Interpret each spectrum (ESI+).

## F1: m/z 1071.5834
159.0906 27 "C10H11N2+"
227.1736 6
286.1130 9
316.1284 10
399.1971 13
413.2546 11
430.1745 9
528.2425 7
530.2956 16
542.2977 13
656.3399 12
659.3390 11
696.3334 9
713.3622 7
782.3893 6
810.3777 15
811.3749 7
827.4025 16
828.3970 14
845.4160 15
846.4172 8
923.4630 16
924.4575 9
940.4860 27
941.4927 13
1053.5743 6 "C50H77N12O13+ (H2O lost)"
1054.5563 10 "C50H76N11O14+ (NH3 lost)"
1071.5822 100 "precursor"
Tentative composition C50H79N12O14+. Retention 4.2 min.

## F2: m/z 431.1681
121.1009 5 "C9H13+"
144.0884 5
146.0591 8
149.0229 6 "C8H5O3+"
159.0892 4
164.0520 5
181.1058 5 "C6H14N4NaO+"
182.0513 5
182.0662 6
186.1338 5
188.0663 34
189.0746 4 "C7H10N4NaO+"
210.0475 5 "C6H9N3NaO4+"
224.9486 6
227.0772 100
228.0837 17
249.0654 9
299.0995 5
302.1012 4
313.2046 5
324.3592 5
429.2873 5
Tentative composition C22H24N4NaO4+. This ion alone may not settle the call. Retention 0.9 min.

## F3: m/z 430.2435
102.0925 6 "C5H12NO+"
115.0392 8 "C5H7O3+ from *C(=O)CCC(=O)OC"
116.0481 3
123.1185 4 "C9H15+"
159.0632 26
216.1219 100 "C10H18NO4+"
217.1250 14
238.0850 3
242.1366 6 "C12H20NO4+"
331.2168 4
430.2426 6 "precursor"
[M+H]+ of C21H35NO8, probably COC(=O)CCC(=O)OCCN1C(C)(C)CC(OC(=O)CCC(=O)OC)CC1(C)C. Retention 3.4 min.
Ranked candidates for C21H35NO8 [M+H]+: COC(=O)CCC(=O)OCCN1C(C)(C)CC(OC(=O)CCC(=O)OC)CC1(C)C: 0.75; not listed: 0.25

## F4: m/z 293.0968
86.0610 8 "C4H8NO+"
102.0550 7 "C4H8NO2+"
114.0548 25 "C5H8NO2+"
132.0649 100 "C5H10NO3+"
133.0681 6
160.0599 30 "C6H10NO4+"
[M+H]+ of C10H16N2O8; probably EDTA, O=C(O)CN(CCN(CC(=O)O)CC(=O)O)CC(=O)O or a near isomer. Likely class: Carboxylic acids and derivatives. Retention 0.3 min.
Ranked candidates for C10H16N2O8 [M+H]+: EDTA, O=C(O)CN(CCN(CC(=O)O)CC(=O)O)CC(=O)O: 0.40; CC(=O)ON(CCN(CC(=O)O)CC(=O)O)CC(=O)O: 0.05; O=CC(O)N(CCN(CC(=O)O)CC(=O)O)CC(=O)O: 0.05; not listed: 0.50

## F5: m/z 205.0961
91.0549 10 "C7H7+"
115.0544 27 "C9H7+ (C2H6N2O2 lost)"
116.0589 5
117.0579 19
118.0649 100 "C8H8N+ from *c1c[nH]c2ccccc12"
119.0680 9
130.0645 20 "C9H8N+ indolylmethyl (quinolinium)"
131.0694 3
132.0804 27 "C9H10N+ from *Cc1c[nH]c2ccccc12"
142.0643 25 "C10H8N+ (CH5NO2 lost)"
143.0719 58
144.0793 38 "C10H10N+ (CH3NO2 lost)"
145.0836 5
146.0592 63 "C9H8NO+ (C2H5NO lost)"
147.0623 8
159.0912 12 "C10H11N2+ tryptophan immonium"
160.0762 3
170.0591 17 "C11H8NO+ (H2O + NH3 lost)"
171.0615 3
188.0705 9 "C11H10NO2+ (NH3 lost)"
[M+H]+ of C11H12N2O2, probably Tryptophan, NC(Cc1c[nH]c2ccccc12)C(=O)O. Likely class: Indoles and derivatives. Retention 0.8 min.
Ranked candidates for C11H12N2O2 [M+H]+: Tryptophan, NC(Cc1c[nH]c2ccccc12)C(=O)O: 0.72; not listed: 0.28

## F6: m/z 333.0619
82.9809 6 "H3O3S+"
97.0648 5 "C6H9O+"
105.0329 56
105.0572 6
130.0639 6
132.0806 20 "C9H10N+"
136.9892 5
149.0586 100
149.1409 4
159.0904 17
160.0965 6
170.0583 6
185.0273 5
188.9610 5
196.1103 5 "C9H14N3O2+"
199.0930 5
203.0393 9
211.1625 5
213.0219 7
218.0487 10 "C8H12NO4S+"
221.0450 5
226.0479 5 "C11H9NNaO3+"
229.0068 6
234.9350 5
234.9597 4
308.0342 5
331.2126 26
333.0609 16 "precursor"
[M+Na]+ of C12H14N4O4S; best candidate, uncertain: Sulfadimethoxine, COc1cc(NS(=O)(=O)c2ccc(N)cc2)nc(OC)n1. This ion alone may not settle the call. Retention 3.8 min.

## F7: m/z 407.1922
103.0539 9 "C8H7+"
116.0701 44 "C5H10NO2+"
120.0807 100 "C8H10N+"
121.0829 6
127.0747 6 "C7H11O2+"
138.9099 5
143.9212 5
144.0540 5 "C8H6N3+"
157.0975 6 "C7H13N2O2+"
167.0805 16 "C8H11N2O2+"
177.0570 5
177.0989 99 "C5H13N4O3+"
178.1075 23 "C7H16NO4+"
185.0903 19 "C8H13N2O3+"
185.1400 6 "C8H17N4O+"
188.0702 5 "C11H10NO2+"
191.9894 6
203.1002 26 "C8H15N2O4+"
205.0945 5
213.0892 5
215.0586 6
236.0695 7
239.1332 5 "C7H19N4O5+"
246.1203 5
292.1269 6 "C14H18N3O4+"
310.0303 6
337.1996 9
345.2306 6
Ion C19H27N4O6+, likely [M+H]+ of C19H26N4O6; structure open. Retention 2.4 min.
Ranked candidates for C19H26N4O6 [M+H]+: NCC(=O)NC(Cc1ccccc1)C(=O)NC(CO)C(=O)N1CCCC1C(=O)O: 0.34; NC(Cc1ccccc1)C(=O)NCC(=O)NC(CO)C(=O)N1CCCC1C(=O)O (in silico): 0.04; NC(CO)C(=O)NCC(=O)NC(Cc1ccccc1)C(=O)N1CCCC1C(=O)O (in silico): 0.03; not listed: 0.59

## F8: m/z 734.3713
155.0813 14 "C7H11N2O2+"
166.0841 7
201.1229 21 "C9H17N2O3+"
229.1167 25
235.1076 5 "C12H15N2O3+"
242.1138 16
243.1136 3
253.1159 15
260.1219 6
310.1357 5
389.1856 8
407.1917 100
408.1931 26
506.2567 3
Tentative composition C34H52N7O11+. Retention 3.6 min.

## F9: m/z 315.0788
110.0246 1 "C5H4NO2+"
114.0563 1 "C5H8NO2+"
132.0638 1 "C5H10NO3+"
136.9308 1
137.0452 1 "C4H9O5+"
138.0528 1
154.0097 2 "C4H5NNaO4+"
154.0472 1 "C5H9NNaO3+"
158.1152 1
160.0622 1 "C6H10NO4+ from *CCN(CC(=O)O)CC(=O)O"
166.0632 1
167.0649 1 "C4H11N2O5+"
172.9525 1
182.0419 19 "C6H9NNaO4+"
183.0418 1 "C7H7N2O4+"
185.0756 1 "C4H13N2O6+"
190.9615 4
199.0670 1 "C6H12N2NaO4+"
211.0698 1
212.0682 1
226.9620 1
239.0634 4 "C8H12N2NaO5+ (C2H4O3 lost)"
240.0687 2
255.0425 1
256.0670 1
257.0722 17 "C8H14N2NaO6+ (C2H2O2 lost)"
258.0755 2
315.0788 100 "precursor"
[M+Na]+ of C10H16N2O8, probably EDTA, O=C(O)CN(CCN(CC(=O)O)CC(=O)O)CC(=O)O. Likely class: Carboxylic acids and derivatives. Retention 0.3 min.
Ranked candidates for C10H16N2O8 [M+Na]+: EDTA, O=C(O)CN(CCN(CC(=O)O)CC(=O)O)CC(=O)O: 0.88; not listed: 0.12

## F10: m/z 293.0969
86.0589 9 "C4H8NO+"
102.0530 8
107.0497 5 "C7H7O+"
114.0551 55 "C5H8NO2+"
132.0133 7
132.0368 7
132.0653 100 "C5H10NO3+"
135.0959 5
141.0738 5
143.0787 5
157.0379 7 "C9H5N2O+"
157.0993 6
160.0587 28 "C6H10NO4+"
165.0502 7 "C4H9N2O5+"
208.0804 5 "C7H14NO6+ (C3H3NO2 lost)"
217.0597 5
254.9819 6
264.0016 5
291.1595 5
[M+H]+ of C10H16N2O8; best candidate, uncertain: EDTA, O=C(O)CN(CCN(CC(=O)O)CC(=O)O)CC(=O)O. Likely class: Carboxylic acids and derivatives. Retention 0.9 min.
Ranked candidates for C10H16N2O8 [M+H]+: EDTA, O=C(O)CN(CCN(CC(=O)O)CC(=O)O)CC(=O)O: 0.56; CC(=O)ON(CCN(CC(=O)O)CC(=O)O)CC(=O)O: 0.05; O=CC(O)N(CCN(CC(=O)O)CC(=O)O)CC(=O)O: 0.05; not listed: 0.34

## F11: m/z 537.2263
116.0179 4
130.0492 3
135.0797 60 "C9H11O+"
136.0819 6
159.0790 4
173.0948 28 "C12H13O+"
174.1008 4
175.0588 4
175.1082 3
177.0327 6
177.0891 4
209.1153 100
210.1192 11
217.0626 7
218.0477 7 "C8H12NO4S+"
223.0757 4
249.0951 6
341.1709 4
399.1690 4
537.2283 7 "precursor"
Ion C26H37N2O8S+, likely [M+H]+ of C26H36N2O8S; structure open. Retention 3.9 min.
Ranked candidates for C26H36N2O8S [M+H]+: CC(C)(c1ccc(OCC(O)CO)cc1)c1ccc(OCC(O)CSCC(N)C(=O)NCC(=O)O)cc1 (in silico): 0.16; not listed: 0.84

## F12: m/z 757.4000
112.0892 3
115.0893 2
155.0909 3
209.1364 4
227.1313 3
237.1343 4
239.1516 2
254.1588 7
286.0967 3
292.1245 3
325.1779 2
337.1143 2
381.2479 2
428.9688 2
504.2428 4
505.2576 3
517.1326 4
527.3036 2
538.2700 3
556.9698 3
594.8098 3
601.2922 6
626.3135 2
660.3407 10
736.0527 3
739.3812 4 "C35H51N10O8+ (H2O lost)"
740.3745 9 "C35H50N9O9+ (NH3 lost)"
757.3974 100 "precursor"
Tentative composition C35H53N10O9+. Retention 2.8 min.
Ranked candidates for C35H52N10O9 [M+H]+: [des-Phe(8), des-Arg(9)]-bradykinin, N=C(N)NCCCC(N)C(=O)N1CCCC1C(=O)N1CCCC1C(=O)NCC(=O)NC(Cc1ccccc1)C(=O)NC(CO)C(=O)N1CCCC1C(=O)O: 0.44; not listed: 0.56

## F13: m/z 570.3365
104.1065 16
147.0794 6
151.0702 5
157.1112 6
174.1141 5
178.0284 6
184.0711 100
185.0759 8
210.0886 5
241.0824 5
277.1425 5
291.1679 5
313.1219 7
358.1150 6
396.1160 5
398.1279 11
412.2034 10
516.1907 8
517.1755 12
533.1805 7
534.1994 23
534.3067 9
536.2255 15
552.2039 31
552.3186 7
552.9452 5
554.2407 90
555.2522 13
Tentative composition C26H53NO10P+. A better scan would help confirm this. Much of the strong signal is not assigned to this ion. Retention 4.1 min.

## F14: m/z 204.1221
84.0813 8 "C5H10N+"
85.0294 100 "C4H5O2+"
86.0330 5
102.0907 34 "C5H12NO+"
103.0945 8
123.1145 3
129.0796 8
144.1005 19 "C7H14NO2+ (C2H4O2 lost)"
158.1284 6
202.1781 9
204.1214 8 "precursor"
Tentatively Acetylcarnitine, CC(=O)OC(CC(=O)O)C[N+](C)(C)C or a related isomer (C9H18NO4, [M]+). Retention 0.3 min.
Ranked candidates for C9H18NO4 [M+H]+: Acetylcarnitine, CC(=O)OC(CC(=O)O)C[N+](C)(C)C: 0.30; not listed: 0.70

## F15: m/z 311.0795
92.0499 8 "C6H6N+"
108.0445 39 "C6H6NO+"
127.0506 4
141.0528 6
154.0605 14 "C6H8N3O2+"
155.0669 6
156.0107 25 "C6H6NO2S+"
156.0760 100 "C6H10N3O2+"
157.0477 3
157.0792 7
173.0570 14 "C6H9N2O4+"
218.0223 10 "C6H8N3O4S+ (C6H7N lost)"
230.0786 8
245.1013 14 "C12H13N4O2+ (H2O2S lost)"
311.0795 14 "precursor"
[M+H]+ of C12H14N4O4S; best candidate, uncertain: Sulfadimethoxine, COc1cc(NS(=O)(=O)c2ccc(N)cc2)nc(OC)n1. A better scan would help confirm this. Retention 3.8 min.
Ranked candidates for C12H14N4O4S [M+H]+: Sulfadimethoxine, COc1cc(NS(=O)(=O)c2ccc(N)cc2)nc(OC)n1: 0.59; Sulfadoxine, COc1ncnc(NS(=O)(=O)c2ccc(N)cc2)c1OC: 0.06; sulphamoprine, COc1cc(OC)nc(NS(=O)(=O)c2ccc(N)cc2)n1: 0.05; not listed: 0.30

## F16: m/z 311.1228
91.0556 16 "C7H7+ benzyl/tropylium"
103.0517 10 "C3H7N2O2+"
110.0720 7
119.0469 19 "C3H7N2O3+"
120.0806 35 "C8H10N+ phenylalanine immonium"
123.0443 42 "C7H7O2+"
124.0444 11
130.0881 6 "C6H12NO2+"
131.0527 6
136.0740 100 "C8H10NO+ tyrosine immonium"
137.0773 8
141.0693 7 "C11H9+"
142.0723 7
147.0429 17 "C9H7O2+"
148.0046 6
159.1196 6
165.0098 8
165.0558 31 "C9H9O3+ from *C(Cc1ccc(O)cc1)C(=O)O"
166.0878 7 "C9H12NO2+"
169.0586 6
172.9568 8
174.0885 7
185.0451 7 "C8H9O5+"
202.0846 15 "C12H12NO2+"
204.0337 7
209.0356 8
248.0907 14 "C13H14NO4+ (CH5NO2 lost)"
251.1271 7
[M+H]+ of C14H18N2O6, probably Glutamyltyrosine, NC(CCC(=O)NC(Cc1ccc(O)cc1)C(=O)O)C(=O)O. Likely class: Carboxylic acids and derivatives. Retention 0.5 min.
Ranked candidates for C14H18N2O6 [M+H]+: Glutamyltyrosine, NC(CCC(=O)NC(Cc1ccc(O)cc1)C(=O)O)C(=O)O: 0.70; tyrosylglutamic acid, NC(Cc1ccc(O)cc1)C(=O)NC(CCC(=O)O)C(=O)O: 0.03; not listed: 0.27

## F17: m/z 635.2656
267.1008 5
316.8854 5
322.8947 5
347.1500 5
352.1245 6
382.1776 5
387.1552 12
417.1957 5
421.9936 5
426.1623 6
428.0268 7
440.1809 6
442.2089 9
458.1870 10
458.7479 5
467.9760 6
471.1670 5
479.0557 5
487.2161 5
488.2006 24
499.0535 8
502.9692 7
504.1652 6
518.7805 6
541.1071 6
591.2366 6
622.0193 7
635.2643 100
Ion C26H40N6NaO11+, likely [M+Na]+ of C26H40N6O11; structure open. This ion alone may not settle the call. Retention 2.3 min.

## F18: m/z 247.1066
115.0545 21 "C9H7+"
117.0563 13 "C5H9O3+"
118.0652 30 "C8H8N+"
120.0773 4
121.0777 4
130.0652 80 "C9H8N+"
131.0684 9
132.0811 43 "C9H10N+"
132.1369 4
134.0589 3
142.0616 10
143.0701 27 "C7H11O3+"
144.0800 35 "C10H10N+"
145.0601 5 "C5H9N2O3+"
145.0854 9
146.0600 97 "C9H8NO+"
147.0614 13
158.0834 5
159.0910 100 "C10H11N2+ (C3H4O3 lost)"
160.0923 10
160.1229 4
170.0189 3
170.0373 4
170.0609 37 "C11H8NO+ (C2H7NO2 lost)"
171.0630 7
187.0606 5
188.0702 54 "C11H10NO2+ (C2H5NO lost)"
189.0709 6
Tentatively N-Acetyltryptophan, CC(=O)NC(Cc1c[nH]c2ccccc12)C(=O)O or a related isomer (C13H14N2O3, [M+H]+). Retention 3.1 min.

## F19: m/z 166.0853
91.0550 9 "C7H7+ (C2H5NO2 lost)"
93.0701 6 "C7H9+ (C2H3NO2 lost)"
102.0467 4
103.0544 97 "C8H7+ (CH5NO2 lost)"
104.0577 10
118.0647 3
119.0724 3
120.0803 100 "C8H10N+ (CH2O2 lost)"
121.0837 11
[M+H]+ of C9H11NO2; best candidate, uncertain: Phenylalanine, NC(Cc1ccccc1)C(=O)O. Retention 0.4 min.
Ranked candidates for C9H11NO2 [M+H]+: Phenylalanine, NC(Cc1ccccc1)C(=O)O: 0.67; not listed: 0.33

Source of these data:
Sample origin: Mus musculus
Acquired on: impact
Study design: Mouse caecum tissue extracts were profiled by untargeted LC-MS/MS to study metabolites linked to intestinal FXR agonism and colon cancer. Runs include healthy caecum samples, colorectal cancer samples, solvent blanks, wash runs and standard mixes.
Sample metadata: health: colorectal cancer; extract: methanol-water (1:1); material: caecum tissue; method: C18 RP-UHPLC, Bruker Maxis Impact, positive ESI
Project: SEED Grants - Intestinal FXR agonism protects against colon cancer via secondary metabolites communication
Tags: SEED Grants, Mouse, GNPS, Metabolomics
